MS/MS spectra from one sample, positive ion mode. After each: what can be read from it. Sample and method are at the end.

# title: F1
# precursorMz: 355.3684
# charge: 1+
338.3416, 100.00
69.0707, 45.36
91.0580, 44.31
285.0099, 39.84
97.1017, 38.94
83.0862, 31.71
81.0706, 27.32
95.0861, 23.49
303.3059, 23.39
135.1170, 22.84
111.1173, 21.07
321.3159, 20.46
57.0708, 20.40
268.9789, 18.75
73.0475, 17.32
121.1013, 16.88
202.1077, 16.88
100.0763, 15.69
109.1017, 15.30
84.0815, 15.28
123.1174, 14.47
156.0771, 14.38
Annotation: Ion formula C22H47N2O+; adduct and structure open. Retention 226 s. Collision energy 35.
Peaks:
- 57.0708 = C4H9+
- 69.0707 = C5H9+
- 81.0706 = C6H9+
- 83.0862 = C6H11+
- 84.0815 = C5H10N+
- 95.0861 = C7H11+
- 97.1017 = C7H13+
- 100.0763 = C5H10NO+
- 109.1017 = C8H13+
- 111.1173 = C8H15+
- 121.1013 = C9H13+
- 123.1174 = C9H15+
- 135.1170 = C10H15+

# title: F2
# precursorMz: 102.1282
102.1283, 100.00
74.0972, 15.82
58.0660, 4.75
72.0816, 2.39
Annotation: [M+H]+ of C6H15N; best candidate, uncertain: Triethylamine, CCN(CC)CC. Likely class: Organonitrogen compounds. Retention 227 s. Collision energy 35.
Possible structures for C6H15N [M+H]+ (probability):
- Triethylamine, CCN(CC)CC 55%
- other 45%
Peaks:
- 58.0660 = C3H8N+ (C3H8 lost)
- 72.0816 = C4H10N+ (C2H6 lost)
- 74.0972 = C4H12N+ (C2H4 lost)
- 102.1283 = C6H16N+ precursor

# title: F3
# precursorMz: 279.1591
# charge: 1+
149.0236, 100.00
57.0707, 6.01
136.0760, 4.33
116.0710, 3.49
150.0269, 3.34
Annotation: Ion C16H23O4+, likely [M+H]+ of C16H22O4; structure open. Retention 228 s. Collision energy 35.
Possible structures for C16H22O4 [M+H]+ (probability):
- Dibutyl phthalate, CCCCOC(=O)c1ccccc1C(=O)OCCCC 30%
- Diisobutyl phthalate, CC(C)COC(=O)c1ccccc1C(=O)OCC(C)C 8%
- other 62%
Peaks:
- 57.0707 = C4H9+
- 149.0236 = C8H5O3+

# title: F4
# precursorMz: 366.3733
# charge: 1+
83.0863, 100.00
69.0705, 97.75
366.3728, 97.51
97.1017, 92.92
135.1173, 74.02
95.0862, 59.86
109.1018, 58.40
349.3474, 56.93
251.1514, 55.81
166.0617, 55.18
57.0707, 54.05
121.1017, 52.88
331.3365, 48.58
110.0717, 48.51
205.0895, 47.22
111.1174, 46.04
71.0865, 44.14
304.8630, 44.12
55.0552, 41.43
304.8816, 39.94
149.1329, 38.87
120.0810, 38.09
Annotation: Tentatively the lipid FA 24:1 amide (C24H47NO, [M+H]+). Retention 228 s. Collision energy 35.
Peaks:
- 55.0552 = C4H7+
- 57.0707 = C4H9+
- 69.0705 = C5H9+
- 71.0865 = C5H11+
- 83.0863 = C6H11+
- 95.0862 = C7H11+
- 97.1017 = C7H13+
- 109.1018 = C8H13+
- 111.1174 = C8H15+
- 121.1017 = C9H13+
- 135.1173 = C10H15+
- 149.1329 = C11H17+
- 331.3365 = C24H43+ (H2O + NH3 lost)
- 349.3474 = C24H45O+ (NH3 lost)
- 366.3728 = C24H48NO+ precursor

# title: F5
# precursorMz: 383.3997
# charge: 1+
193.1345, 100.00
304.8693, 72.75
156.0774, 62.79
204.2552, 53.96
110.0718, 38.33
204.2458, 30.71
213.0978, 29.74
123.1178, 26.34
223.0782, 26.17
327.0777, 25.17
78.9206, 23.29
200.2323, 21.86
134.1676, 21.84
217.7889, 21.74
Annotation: Ion formula C24H51N2O+; adduct and structure open. Another ion of the same compound would help confirm this. Much of the strong signal is not assigned to this ion. Retention 229 s. Collision energy 35.

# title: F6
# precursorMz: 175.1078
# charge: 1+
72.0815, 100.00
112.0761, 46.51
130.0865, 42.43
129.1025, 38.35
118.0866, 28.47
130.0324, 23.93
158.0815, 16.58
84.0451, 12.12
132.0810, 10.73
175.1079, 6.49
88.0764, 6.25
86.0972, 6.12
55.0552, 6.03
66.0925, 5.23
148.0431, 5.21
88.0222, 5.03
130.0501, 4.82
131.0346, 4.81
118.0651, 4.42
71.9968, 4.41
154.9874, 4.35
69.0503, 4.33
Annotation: Ion formula probably C7H15N2O3+. This spectrum alone may not be enough to confirm it. Retention 230 s. Collision energy 35.
Possible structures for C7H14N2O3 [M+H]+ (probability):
- Gly-Val, CC(C)C(NC(=O)CN)C(=O)O 41%
- Glycylnorvaline, CCCC(NC(=O)CN)C(=O)O 3%
- other 56%
Peaks:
- 55.0552 = C4H7+
- 72.0815 = C4H10N+
- 84.0451 = C4H6NO+ (C3H9NO2 lost)
- 86.0972 = C5H12N+ (C2H3NO3 lost)
- 88.0764 = C4H10NO+ (C3H5NO2 lost)
- 112.0761 = C6H10NO+ (CH5NO2 lost)
- 118.0866 = C5H12NO2+ (C2H3NO lost)
- 129.1025 = C6H13N2O+ (CH2O2 lost)
- 130.0501 = C5H8NO3+ (C2H7N lost)
- 130.0865 = C6H12NO2+ (CH3NO lost)
- 158.0815 = C7H12NO3+ (NH3 lost)
- 175.1079 = C7H15N2O3+ precursor

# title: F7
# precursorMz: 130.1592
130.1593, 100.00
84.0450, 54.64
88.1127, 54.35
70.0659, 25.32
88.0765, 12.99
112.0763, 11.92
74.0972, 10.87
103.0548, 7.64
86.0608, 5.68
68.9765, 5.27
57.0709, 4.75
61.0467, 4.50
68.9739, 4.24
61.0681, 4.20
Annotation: Ion formula C8H20N+; adduct and structure open. Retention 230 s. Collision energy 35.

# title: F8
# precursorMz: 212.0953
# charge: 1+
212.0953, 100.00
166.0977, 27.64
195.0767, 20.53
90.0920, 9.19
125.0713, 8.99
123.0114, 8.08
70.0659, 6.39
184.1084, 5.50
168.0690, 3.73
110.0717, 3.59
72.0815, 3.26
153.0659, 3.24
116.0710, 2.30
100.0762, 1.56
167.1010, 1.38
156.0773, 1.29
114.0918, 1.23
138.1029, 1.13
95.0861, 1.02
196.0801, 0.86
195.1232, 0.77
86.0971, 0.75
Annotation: Ion formula probably C7H18NO4S+. The spectrum may be mixed. Retention 230 s. Collision energy 35.

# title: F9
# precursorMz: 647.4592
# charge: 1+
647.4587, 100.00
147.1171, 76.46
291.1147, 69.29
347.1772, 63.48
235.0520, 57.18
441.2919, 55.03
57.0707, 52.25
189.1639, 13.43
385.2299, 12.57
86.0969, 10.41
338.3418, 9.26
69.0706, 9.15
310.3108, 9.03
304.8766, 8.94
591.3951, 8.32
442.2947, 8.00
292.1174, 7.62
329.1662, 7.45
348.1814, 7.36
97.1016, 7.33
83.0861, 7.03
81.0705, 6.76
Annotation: Low-mass fragments fit 147.1171 C11H15+, 97.1016 C7H13+, 86.0969 C5H12N+, 83.0861 C6H11+, 81.0705 C6H9+, 69.0706 C5H9+. Retention 230 s. Collision energy 35.

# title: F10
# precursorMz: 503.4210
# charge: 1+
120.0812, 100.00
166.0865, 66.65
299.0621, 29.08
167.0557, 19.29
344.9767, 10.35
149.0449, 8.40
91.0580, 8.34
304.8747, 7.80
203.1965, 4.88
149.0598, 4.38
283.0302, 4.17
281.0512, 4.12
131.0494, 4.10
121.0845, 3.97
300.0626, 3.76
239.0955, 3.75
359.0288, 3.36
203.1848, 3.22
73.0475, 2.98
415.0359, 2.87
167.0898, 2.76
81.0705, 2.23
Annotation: Ion formula probably C31H55N2O3+. This spectrum alone may not be enough to confirm it. Retention 231 s. Collision energy 35.
Peaks:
- 120.0812 = C8H10N+
- 131.0494 = C9H7O+
- 149.0598 = C9H9O2+
- 166.0865 = C9H12NO2+

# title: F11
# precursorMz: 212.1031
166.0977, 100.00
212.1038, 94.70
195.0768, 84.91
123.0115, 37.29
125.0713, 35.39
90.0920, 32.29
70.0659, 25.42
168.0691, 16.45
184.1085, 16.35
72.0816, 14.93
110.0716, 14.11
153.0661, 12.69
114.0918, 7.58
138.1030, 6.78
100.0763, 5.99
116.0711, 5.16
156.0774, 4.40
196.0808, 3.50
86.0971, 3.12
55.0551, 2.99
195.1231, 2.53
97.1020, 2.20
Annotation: Neutral losses: NH3 to 195.0768, CH2O2 to 166.0977. Low-mass fragments fit 166.0977 C8H12N3O+, 153.0661 C7H9N2O2+, 138.1030 C7H12N3+, 125.0713 C6H9N2O+, 116.0711 C5H10NO2+, 114.0918 C6H12NO+, 110.0716 C5H8N3+, 100.0763 C5H10NO+, 90.0920 C4H12NO+, 72.0816 C4H10N+, 70.0659 C4H8N+. The spectrum may be mixed. Retention 231 s. Collision energy 35.

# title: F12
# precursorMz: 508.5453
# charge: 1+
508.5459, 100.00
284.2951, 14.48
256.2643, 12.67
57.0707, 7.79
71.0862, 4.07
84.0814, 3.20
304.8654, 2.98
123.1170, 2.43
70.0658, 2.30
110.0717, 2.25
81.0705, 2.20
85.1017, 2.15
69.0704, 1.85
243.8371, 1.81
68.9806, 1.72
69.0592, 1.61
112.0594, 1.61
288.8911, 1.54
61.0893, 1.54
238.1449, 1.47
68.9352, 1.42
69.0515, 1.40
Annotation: Ion C34H70NO+, likely [M+H]+ of C34H69NO; structure open. Retention 232 s. Collision energy 35.
Peaks:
- 57.0707 = C4H9+
- 69.0704 = C5H9+
- 70.0658 = C4H8N+
- 71.0862 = C5H11+
- 81.0705 = C6H9+
- 84.0814 = C5H10N+
- 85.1017 = C6H13+
- 123.1170 = C9H15+
- 256.2643 = C16H34NO+
- 284.2951 = C18H38NO+
- 508.5459 = C34H70NO+ precursor

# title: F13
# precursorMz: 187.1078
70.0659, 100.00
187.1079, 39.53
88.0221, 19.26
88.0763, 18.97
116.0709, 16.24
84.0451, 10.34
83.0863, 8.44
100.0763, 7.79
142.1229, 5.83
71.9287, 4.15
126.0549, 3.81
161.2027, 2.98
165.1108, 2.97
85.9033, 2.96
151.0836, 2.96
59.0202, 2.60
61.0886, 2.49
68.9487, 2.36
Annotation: Ion C8H15N2O3+, likely [M+H]+ of C8H14N2O3; structure open. Retention 232 s. Collision energy 35.
Possible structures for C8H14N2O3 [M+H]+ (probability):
- H-pro-ala-oh, CC(NC(=O)C1CCCN1)C(=O)O 23%
- other 77%
Peaks:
- 70.0659 = C4H8N+
- 83.0863 = C6H11+
- 84.0451 = C4H6NO+
- 88.0763 = C4H10NO+ (C4H5NO2 lost)
- 100.0763 = C5H10NO+ (C3H5NO2 lost)
- 116.0709 = C5H10NO2+ (C3H5NO lost)
- 187.1079 = C8H15N2O3+ precursor

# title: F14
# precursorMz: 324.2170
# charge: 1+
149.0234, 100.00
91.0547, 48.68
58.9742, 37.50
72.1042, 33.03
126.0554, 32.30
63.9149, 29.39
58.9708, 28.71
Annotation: Ion formula probably C18H30NO4+. Retention 232 s. Collision energy 35.
Peaks:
- 91.0547 = C7H7+
- 126.0554 = C6H8NO2+
- 149.0234 = C8H5O3+

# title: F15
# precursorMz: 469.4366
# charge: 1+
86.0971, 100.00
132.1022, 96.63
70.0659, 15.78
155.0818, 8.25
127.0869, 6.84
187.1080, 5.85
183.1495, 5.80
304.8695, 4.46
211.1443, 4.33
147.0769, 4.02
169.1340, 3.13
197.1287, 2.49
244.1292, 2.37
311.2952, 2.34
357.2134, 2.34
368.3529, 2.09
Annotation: Ion formula probably C28H57N2O3+. Retention 236 s. Collision energy 35.
Peaks:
- 70.0659 = C4H8N+
- 86.0971 = C5H12N+
- 127.0869 = C6H11N2O+
- 132.1022 = C6H14NO2+
- 147.0769 = C5H11N2O3+
- 155.0818 = C7H11N2O2+
- 183.1495 = C10H19N2O+
- 187.1080 = C8H15N2O3+
- 211.1443 = C11H19N2O2+

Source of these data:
Source: Bacteroides fragilis
Mass spectrometer: Thermo Q-Exactive HF
Material: microbial cells
Method: HILIC-HRMS
Treatment: 13C-labelled inulin tracer
Time: 24 h
Strain: ATCC 25285
Sample: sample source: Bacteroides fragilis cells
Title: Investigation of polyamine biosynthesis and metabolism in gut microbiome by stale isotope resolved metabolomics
